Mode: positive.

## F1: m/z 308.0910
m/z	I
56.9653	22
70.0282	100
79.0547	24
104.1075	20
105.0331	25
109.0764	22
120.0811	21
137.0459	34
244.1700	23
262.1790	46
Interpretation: Ion formula probably C17H11N5Na+. This scan alone may not settle the call. RT = 211 s

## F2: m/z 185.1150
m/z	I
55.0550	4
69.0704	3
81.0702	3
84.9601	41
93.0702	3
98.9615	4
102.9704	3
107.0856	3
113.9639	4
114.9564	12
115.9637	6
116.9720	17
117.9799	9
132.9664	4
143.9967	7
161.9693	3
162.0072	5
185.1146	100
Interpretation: Reads as inorganic or metal-containing ion. This scan alone may not settle the call. RT = 215 s

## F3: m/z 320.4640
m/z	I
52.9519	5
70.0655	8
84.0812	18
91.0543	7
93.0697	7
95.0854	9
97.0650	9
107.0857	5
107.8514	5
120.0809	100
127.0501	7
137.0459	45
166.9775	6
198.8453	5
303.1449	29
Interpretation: Low-mass fragments fit 120.0809 C8H10N+, 107.0857 C8H11+, 91.0543 C7H7+, 84.0812 C5H10N+, 70.0655 C4H8N+. Possible markers: 120.0809 (phenylalanine immonium), 84.0812 (lysine or pipecolate immonium). RT = 208 s

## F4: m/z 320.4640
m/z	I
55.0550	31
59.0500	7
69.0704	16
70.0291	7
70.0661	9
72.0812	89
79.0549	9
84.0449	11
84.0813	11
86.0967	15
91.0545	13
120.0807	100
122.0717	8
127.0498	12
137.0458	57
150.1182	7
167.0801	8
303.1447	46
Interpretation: Low-mass fragments fit 91.0545 C7H7+, 86.0967 C5H12N+, 84.0813 C5H10N+, 84.0449 C4H6NO+, 79.0549 C6H7+, 72.0812 C4H10N+, 70.0661 C4H8N+, 70.0291 C3H4NO+, 69.0704 C5H9+, 59.0500 C3H7O+, 55.0550 C4H7+. RT = 215 s

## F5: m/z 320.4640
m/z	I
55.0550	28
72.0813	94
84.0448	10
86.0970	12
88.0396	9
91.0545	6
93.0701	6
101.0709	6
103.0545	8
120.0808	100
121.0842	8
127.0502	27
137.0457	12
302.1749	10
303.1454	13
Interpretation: Low-mass fragments fit 103.0545 C8H7+, 101.0709 C4H9N2O+, 93.0701 C7H9+, 91.0545 C7H7+, 88.0396 C3H6NO2+, 86.0970 C5H12N+, 84.0448 C4H6NO+, 72.0813 C4H10N+, 55.0550 C4H7+. RT = 214 s

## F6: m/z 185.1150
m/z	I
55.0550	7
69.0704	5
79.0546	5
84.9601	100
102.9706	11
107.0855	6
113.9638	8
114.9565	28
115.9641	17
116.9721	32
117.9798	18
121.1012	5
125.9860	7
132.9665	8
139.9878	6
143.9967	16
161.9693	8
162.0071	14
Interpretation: Reads as inorganic or metal-containing ion. This scan alone may not settle the call. RT = 209 s

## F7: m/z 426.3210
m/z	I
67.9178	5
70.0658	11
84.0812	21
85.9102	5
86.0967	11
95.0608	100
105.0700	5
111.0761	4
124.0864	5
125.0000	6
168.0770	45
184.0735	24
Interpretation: Low-mass fragments fit 105.0700 C8H9+, 95.0608 C5H7N2+, 86.0967 C5H12N+, 84.0812 C5H10N+, 70.0658 C4H8N+. Possible markers: 84.0812 (lysine or pipecolate immonium). RT = 211 s

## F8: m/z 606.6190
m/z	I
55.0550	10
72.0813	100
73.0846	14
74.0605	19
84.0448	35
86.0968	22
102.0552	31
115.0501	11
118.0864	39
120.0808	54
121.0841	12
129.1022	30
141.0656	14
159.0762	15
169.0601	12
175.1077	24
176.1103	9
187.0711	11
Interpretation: Low-mass fragments fit 118.0864 C5H12NO2+, 102.0552 C4H8NO2+, 86.0968 C5H12N+, 84.0448 C4H6NO+, 74.0605 C3H8NO+, 72.0813 C4H10N+, 55.0550 C4H7+. Possible markers: 86.0968 (leucine or isoleucine immonium), 84.0448 (glutamate or glutamine fragment). Tentative formulas, best first: C40H80NO2+ (55% of fragment height). RT = 215 s

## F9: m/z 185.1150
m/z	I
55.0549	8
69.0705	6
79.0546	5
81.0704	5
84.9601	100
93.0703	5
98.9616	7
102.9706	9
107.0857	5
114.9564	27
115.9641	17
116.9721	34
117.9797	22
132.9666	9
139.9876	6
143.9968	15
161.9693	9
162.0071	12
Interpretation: Reads as inorganic or metal-containing ion. This scan alone may not settle the call. RT = 207 s

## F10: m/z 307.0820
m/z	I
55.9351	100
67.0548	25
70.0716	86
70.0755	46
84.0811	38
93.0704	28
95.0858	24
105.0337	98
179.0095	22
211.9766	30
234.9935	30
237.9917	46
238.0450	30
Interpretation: Low-mass fragments fit 95.0858 C7H11+, 93.0704 C7H9+, 84.0811 C5H10N+, 67.0548 C5H7+. Possible markers: 84.0811 (lysine or pipecolate immonium). RT = 211 s

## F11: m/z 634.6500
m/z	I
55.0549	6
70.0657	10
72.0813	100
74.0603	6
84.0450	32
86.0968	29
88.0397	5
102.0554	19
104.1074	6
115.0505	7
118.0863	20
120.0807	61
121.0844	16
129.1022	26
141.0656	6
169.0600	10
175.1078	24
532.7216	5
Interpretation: Low-mass fragments fit 118.0863 C5H12NO2+, 104.1074 C5H14NO+, 102.0554 C4H8NO2+, 86.0968 C5H12N+, 84.0450 C4H6NO+, 74.0603 C3H8NO+, 72.0813 C4H10N+, 70.0657 C4H8N+, 55.0549 C4H7+. Possible markers: 86.0968 (leucine or isoleucine immonium), 84.0450 (glutamate or glutamine fragment). Tentative formulas, best first: C42H84NO2+ (64% of fragment height). RT = 214 s

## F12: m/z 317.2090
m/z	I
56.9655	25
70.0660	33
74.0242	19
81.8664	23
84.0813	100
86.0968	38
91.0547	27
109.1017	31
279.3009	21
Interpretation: Low-mass fragments fit 109.1017 C8H13+, 91.0547 C7H7+, 86.0968 C5H12N+, 84.0813 C5H10N+, 74.0242 C2H4NO2+, 70.0660 C4H8N+. Possible markers: 91.0547 (benzyl or tropylium), 86.0968 (leucine or isoleucine immonium), 84.0813 (lysine or pipecolate immonium). RT = 208 s

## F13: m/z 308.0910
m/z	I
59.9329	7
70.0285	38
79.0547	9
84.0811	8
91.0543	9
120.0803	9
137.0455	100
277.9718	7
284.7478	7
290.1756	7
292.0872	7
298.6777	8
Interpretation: Low-mass fragments fit 91.0543 C7H7+, 84.0811 C5H10N+, 79.0547 C6H7+, 70.0285 C3H4NO+. Tentative formulas, best first: C10H18N3O6S+ (63% of fragment height). RT = 216 s

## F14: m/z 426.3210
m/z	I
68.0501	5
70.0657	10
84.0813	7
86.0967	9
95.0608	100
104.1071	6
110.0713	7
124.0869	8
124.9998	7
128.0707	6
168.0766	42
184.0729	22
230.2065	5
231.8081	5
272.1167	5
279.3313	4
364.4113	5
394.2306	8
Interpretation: Low-mass fragments fit 104.1071 C5H14NO+, 95.0608 C5H7N2+, 86.0967 C5H12N+, 84.0813 C5H10N+, 70.0657 C4H8N+, 68.0501 C4H6N+. RT = 213 s

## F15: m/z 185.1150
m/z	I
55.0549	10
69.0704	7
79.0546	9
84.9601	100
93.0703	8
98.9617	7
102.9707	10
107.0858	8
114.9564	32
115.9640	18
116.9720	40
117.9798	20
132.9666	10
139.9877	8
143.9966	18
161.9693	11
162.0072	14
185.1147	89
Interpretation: Reads as inorganic or metal-containing ion. This scan alone may not settle the call. RT = 212 s

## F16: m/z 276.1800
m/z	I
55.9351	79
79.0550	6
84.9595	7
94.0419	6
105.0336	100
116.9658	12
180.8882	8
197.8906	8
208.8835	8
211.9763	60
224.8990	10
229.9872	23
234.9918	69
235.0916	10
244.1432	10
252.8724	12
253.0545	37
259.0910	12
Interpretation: The ion is C13H26NO5+. This scan alone may not settle the call. Much of the strong signal is not assigned to this ion. RT = 209 s

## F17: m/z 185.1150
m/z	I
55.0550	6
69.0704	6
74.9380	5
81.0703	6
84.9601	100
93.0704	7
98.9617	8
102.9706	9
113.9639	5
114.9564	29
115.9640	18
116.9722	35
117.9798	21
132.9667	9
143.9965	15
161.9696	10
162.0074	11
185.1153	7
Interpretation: Reads as inorganic or metal-containing ion. This scan alone may not settle the call. RT = 210 s

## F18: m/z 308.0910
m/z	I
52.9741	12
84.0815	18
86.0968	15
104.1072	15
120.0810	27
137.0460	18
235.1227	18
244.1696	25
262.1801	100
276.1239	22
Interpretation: Ion formula probably C17H11N5Na+. This scan alone may not settle the call. RT = 210 s

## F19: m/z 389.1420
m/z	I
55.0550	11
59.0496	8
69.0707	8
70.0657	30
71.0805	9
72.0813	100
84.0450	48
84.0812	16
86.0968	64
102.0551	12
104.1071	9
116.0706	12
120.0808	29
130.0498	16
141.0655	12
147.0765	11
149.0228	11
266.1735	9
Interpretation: Low-mass fragments fit 116.0706 C5H10NO2+, 104.1071 C5H14NO+, 102.0551 C4H8NO2+, 86.0968 C5H12N+, 84.0812 C5H10N+, 84.0450 C4H6NO+, 72.0813 C4H10N+, 70.0657 C4H8N+, 69.0707 C5H9+, 59.0496 C3H7O+, 55.0550 C4H7+. Possible markers: 84.0812 (lysine or pipecolate immonium), 84.0450 (glutamate or glutamine fragment), 70.0657 (proline immonium). RT = 216 s

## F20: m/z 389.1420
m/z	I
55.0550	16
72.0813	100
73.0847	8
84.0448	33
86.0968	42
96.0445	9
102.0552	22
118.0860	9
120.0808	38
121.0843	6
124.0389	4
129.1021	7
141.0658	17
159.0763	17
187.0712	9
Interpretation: Low-mass fragments fit 118.0860 C5H12NO2+, 102.0552 C4H8NO2+, 86.0968 C5H12N+, 84.0448 C4H6NO+, 72.0813 C4H10N+, 55.0550 C4H7+. Possible markers: 86.0968 (leucine or isoleucine immonium), 84.0448 (glutamate or glutamine fragment). RT = 213 s

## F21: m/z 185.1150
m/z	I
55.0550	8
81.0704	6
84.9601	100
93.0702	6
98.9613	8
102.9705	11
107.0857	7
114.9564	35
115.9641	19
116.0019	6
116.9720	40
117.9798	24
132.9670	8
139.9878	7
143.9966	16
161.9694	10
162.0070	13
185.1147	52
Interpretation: Reads as inorganic or metal-containing ion. This scan alone may not settle the call. RT = 217 s

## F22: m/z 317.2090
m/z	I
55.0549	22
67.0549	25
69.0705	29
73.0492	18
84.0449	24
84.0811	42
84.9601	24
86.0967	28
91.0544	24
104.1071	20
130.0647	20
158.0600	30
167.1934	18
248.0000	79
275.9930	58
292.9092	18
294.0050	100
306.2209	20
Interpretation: Low-mass fragments fit 104.1071 C5H14NO+, 91.0544 C7H7+, 86.0967 C5H12N+, 84.0811 C5H10N+, 84.0449 C4H6NO+, 69.0705 C5H9+, 67.0549 C5H7+, 55.0549 C4H7+. Possible markers: 104.1071 (choline), 91.0544 (benzyl or tropylium), 86.0967 (leucine or isoleucine immonium). RT = 210 s

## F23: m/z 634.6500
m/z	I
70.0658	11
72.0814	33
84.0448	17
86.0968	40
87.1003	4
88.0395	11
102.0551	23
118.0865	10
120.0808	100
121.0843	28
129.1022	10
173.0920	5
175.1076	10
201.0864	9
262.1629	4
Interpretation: Low-mass fragments fit 118.0865 C5H12NO2+, 102.0551 C4H8NO2+, 88.0395 C3H6NO2+, 86.0968 C5H12N+, 84.0448 C4H6NO+, 72.0814 C4H10N+, 70.0658 C4H8N+. Possible markers: 86.0968 (leucine or isoleucine immonium), 84.0448 (glutamate or glutamine fragment). Tentative formulas, best first: C42H84NO2+ (65% of fragment height). RT = 212 s

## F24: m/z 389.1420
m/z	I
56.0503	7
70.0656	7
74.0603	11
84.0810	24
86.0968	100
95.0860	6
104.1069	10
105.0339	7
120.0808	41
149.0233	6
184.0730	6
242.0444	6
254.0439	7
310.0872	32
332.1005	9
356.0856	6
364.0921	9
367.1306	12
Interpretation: Low-mass fragments fit 104.1069 C5H14NO+, 95.0860 C7H11+, 86.0968 C5H12N+, 84.0810 C5H10N+, 74.0603 C3H8NO+, 70.0656 C4H8N+, 56.0503 C3H6N+. Possible markers: 84.0810 (lysine or pipecolate immonium). RT = 209 s

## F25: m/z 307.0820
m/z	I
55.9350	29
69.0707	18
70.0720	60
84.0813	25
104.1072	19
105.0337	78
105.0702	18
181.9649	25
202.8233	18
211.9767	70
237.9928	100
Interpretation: Low-mass fragments fit 105.0702 C8H9+, 104.1072 C5H14NO+, 84.0813 C5H10N+, 69.0707 C5H9+. Possible markers: 104.1072 (choline), 84.0813 (lysine or pipecolate immonium). RT = 210 s

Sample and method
Sample origin: Papio
MS platform: Q Exactive
Preparation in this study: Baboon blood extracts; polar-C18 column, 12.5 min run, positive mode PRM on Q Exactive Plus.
Material: blood
Method: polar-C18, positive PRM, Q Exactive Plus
Project: Massive UTEP BB Pos PRM 04192019
MassIVE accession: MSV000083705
